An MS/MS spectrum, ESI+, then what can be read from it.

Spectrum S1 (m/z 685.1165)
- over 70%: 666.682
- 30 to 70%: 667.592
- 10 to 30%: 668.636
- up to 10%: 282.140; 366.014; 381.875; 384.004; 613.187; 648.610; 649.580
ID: Likely inorganic or metal-containing ion. Confidence 0.65. tR 10.4 min.

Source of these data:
Organism: Fungi
Mass spectrometer: amaZon X
Preparation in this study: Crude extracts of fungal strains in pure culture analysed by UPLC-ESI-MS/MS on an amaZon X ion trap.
Setting: root endosphere isolate
Method: UPLC-ESI-MS/MS, amaZon X
Material: crude extract of pure fungal culture
Data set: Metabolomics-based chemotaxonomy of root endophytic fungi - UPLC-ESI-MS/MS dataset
